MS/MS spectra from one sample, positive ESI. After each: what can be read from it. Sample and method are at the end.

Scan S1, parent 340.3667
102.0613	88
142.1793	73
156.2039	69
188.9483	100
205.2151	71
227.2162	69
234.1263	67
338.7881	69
Tentative composition C21H46N3+. Much of the strong signal is not assigned to this ion. Eluted at 10.5 min.

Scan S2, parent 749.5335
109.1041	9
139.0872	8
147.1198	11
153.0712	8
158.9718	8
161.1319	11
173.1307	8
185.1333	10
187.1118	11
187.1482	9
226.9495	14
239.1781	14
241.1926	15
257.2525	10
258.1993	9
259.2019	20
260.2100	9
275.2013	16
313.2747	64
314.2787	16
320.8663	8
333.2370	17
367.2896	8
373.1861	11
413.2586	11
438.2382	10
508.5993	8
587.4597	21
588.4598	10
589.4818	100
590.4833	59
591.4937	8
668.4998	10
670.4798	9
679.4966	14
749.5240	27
Tentative composition C40H78O10P+. Eluted at 10.0 min.
Fragment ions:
m/z 153.0712 C12H9+
m/z 161.1319 C12H17+
m/z 173.1307 C13H17+
m/z 185.1333 C14H17+
m/z 187.1118 C13H15O+
m/z 187.1482 C14H19+
m/z 241.1926 C18H25+
m/z 275.2013 C18H27O2+
m/z 313.2747 C19H37O3+
m/z 589.4818 C37H65O5+ (C3H13O5P lost)
m/z 679.4966 C36H72O9P+ (C4H6O lost)
m/z 749.5240 precursor

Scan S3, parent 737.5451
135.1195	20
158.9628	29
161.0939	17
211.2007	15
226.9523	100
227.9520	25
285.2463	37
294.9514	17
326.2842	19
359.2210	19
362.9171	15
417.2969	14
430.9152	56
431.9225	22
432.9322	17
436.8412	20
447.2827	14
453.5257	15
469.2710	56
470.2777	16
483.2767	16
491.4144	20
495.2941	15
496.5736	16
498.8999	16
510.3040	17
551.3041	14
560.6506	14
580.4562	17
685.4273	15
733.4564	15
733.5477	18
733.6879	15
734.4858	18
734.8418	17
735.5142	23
Tentative composition C38H78N2O9P+. Eluted at 11.9 min.

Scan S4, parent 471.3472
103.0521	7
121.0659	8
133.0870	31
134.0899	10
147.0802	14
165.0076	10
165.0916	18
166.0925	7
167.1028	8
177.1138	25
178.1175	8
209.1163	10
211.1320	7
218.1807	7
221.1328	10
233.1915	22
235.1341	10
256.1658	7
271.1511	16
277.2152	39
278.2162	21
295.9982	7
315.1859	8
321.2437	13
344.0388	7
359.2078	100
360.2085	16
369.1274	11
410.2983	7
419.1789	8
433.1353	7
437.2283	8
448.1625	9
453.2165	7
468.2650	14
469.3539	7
Tentative composition C30H47O4+. Eluted at 5.4 min.

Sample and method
Source: Cyanobacteria
Instrument: maXis
Preparation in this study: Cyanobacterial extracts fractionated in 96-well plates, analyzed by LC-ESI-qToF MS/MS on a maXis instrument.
Method: LC-ESI-qToF MS/MS, maXis
Study: Cyanobacteria
